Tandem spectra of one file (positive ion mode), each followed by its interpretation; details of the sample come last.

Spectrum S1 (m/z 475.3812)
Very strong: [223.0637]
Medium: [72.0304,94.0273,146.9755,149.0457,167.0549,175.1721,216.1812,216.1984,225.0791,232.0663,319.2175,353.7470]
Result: Reads as siloxane background ion. Confidence 0.95. Elutes at 9.9 min.

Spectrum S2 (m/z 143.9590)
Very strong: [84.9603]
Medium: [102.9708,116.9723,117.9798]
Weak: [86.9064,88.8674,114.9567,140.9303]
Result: Reads as inorganic or metal-containing ion. Confidence 0.80. Elutes at 9.9 min.

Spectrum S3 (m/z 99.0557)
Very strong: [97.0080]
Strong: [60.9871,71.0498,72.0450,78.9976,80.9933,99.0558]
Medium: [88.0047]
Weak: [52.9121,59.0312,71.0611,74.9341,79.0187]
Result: Neutral losses: HCN to 72.0450. Elutes at 9.9 min.

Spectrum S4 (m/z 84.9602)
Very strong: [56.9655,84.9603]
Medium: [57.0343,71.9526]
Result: Reads as inorganic or metal-containing ion. Confidence 0.80. Elutes at 9.9 min.

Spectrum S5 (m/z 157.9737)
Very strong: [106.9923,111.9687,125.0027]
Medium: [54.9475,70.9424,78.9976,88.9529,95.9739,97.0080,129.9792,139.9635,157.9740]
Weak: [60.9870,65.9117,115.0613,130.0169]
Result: Neutral losses: H2O to 139.9635, CO to 129.9792, CH2O2 to 111.9687. Elutes at 9.9 min.

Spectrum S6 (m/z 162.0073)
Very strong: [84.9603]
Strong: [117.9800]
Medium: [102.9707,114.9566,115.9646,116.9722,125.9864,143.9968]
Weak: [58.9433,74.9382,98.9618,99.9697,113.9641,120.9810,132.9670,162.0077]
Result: Reads as inorganic or metal-containing ion. Confidence 0.80. Elutes at 9.9 min.

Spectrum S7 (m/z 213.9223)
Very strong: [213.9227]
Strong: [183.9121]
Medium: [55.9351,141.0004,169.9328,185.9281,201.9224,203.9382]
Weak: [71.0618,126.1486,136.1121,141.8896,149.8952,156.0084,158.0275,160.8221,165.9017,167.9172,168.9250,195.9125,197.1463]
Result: Reads as inorganic or metal-containing ion. Confidence 0.80. Elutes at 10.0 min.

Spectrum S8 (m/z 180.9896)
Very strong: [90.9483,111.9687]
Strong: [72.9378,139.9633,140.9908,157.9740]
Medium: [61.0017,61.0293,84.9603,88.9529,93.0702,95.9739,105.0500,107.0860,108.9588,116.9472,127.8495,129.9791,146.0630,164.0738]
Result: Reads as inorganic or metal-containing ion. Confidence 0.80. Elutes at 10.0 min.

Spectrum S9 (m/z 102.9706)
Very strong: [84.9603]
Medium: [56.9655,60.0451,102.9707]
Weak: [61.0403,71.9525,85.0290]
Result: Likely calcium adduct ion: CaC2H2NNa+. Confidence 0.59. Elutes at 10.0 min.

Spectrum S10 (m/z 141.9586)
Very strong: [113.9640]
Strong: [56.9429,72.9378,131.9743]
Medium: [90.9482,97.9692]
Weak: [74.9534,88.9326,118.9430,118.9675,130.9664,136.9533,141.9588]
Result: Reads as inorganic or metal-containing ion. Confidence 0.80. Elutes at 10.0 min.

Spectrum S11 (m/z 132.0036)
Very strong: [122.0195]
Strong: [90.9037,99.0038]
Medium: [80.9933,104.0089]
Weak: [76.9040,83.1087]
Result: Likely magnesium adduct ion: MgC4H5O2Na+. Confidence 0.51. Elutes at 10.0 min.

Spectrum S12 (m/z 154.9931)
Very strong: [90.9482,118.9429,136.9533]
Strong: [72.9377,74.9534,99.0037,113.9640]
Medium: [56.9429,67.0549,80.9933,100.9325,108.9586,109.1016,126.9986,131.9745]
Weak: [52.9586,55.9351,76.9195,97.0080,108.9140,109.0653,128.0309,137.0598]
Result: Reads as inorganic or metal-containing ion. Confidence 0.80. Elutes at 10.0 min.

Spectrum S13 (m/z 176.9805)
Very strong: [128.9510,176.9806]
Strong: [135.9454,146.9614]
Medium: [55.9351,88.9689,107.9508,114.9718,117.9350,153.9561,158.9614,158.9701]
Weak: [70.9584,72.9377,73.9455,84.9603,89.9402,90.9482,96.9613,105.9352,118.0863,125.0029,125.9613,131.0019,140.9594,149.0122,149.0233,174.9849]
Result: Reads as inorganic or metal-containing ion. Confidence 0.80. Elutes at 10.0 min.

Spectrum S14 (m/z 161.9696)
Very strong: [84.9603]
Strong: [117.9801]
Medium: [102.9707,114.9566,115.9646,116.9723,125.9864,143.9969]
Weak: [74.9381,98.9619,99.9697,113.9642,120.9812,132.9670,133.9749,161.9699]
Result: Reads as inorganic or metal-containing ion. Confidence 0.80. Elutes at 10.1 min.

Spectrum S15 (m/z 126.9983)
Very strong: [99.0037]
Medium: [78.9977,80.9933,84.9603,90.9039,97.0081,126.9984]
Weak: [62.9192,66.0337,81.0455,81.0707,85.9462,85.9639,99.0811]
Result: Neutral losses: CO to 99.0037, CH2O2 to 80.9933. Elutes at 10.1 min.

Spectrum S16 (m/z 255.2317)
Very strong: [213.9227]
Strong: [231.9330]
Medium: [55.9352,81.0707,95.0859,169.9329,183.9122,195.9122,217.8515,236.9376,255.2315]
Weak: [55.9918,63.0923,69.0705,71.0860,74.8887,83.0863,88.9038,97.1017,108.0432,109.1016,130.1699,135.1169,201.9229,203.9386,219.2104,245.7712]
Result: Unknown. Elutes at 10.1 min.

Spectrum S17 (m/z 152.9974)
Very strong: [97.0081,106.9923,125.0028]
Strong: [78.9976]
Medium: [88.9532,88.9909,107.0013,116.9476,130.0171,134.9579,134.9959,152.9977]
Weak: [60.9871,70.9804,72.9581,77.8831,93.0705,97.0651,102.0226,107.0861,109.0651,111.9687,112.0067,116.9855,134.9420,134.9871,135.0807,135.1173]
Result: Reads as metal adduct ion. Confidence 0.77. Elutes at 10.1 min.

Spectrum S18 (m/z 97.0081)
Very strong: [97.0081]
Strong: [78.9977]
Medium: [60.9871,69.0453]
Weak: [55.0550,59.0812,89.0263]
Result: Neutral losses: H2O to 78.9977, 2 H2O to 60.9871. Elutes at 10.1 min.

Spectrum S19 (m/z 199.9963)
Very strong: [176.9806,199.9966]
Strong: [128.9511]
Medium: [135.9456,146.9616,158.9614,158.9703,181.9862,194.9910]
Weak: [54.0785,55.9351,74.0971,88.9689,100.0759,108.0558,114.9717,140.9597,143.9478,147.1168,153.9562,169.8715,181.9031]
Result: Reads as inorganic or metal-containing ion. Confidence 0.80. Elutes at 10.2 min.

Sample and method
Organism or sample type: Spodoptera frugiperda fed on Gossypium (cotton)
Instrument: Q Exactive
Preparation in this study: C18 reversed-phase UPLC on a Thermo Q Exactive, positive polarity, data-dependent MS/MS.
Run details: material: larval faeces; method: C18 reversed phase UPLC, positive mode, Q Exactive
Project: Massive Cotton pos gutcontent faeces
Accession: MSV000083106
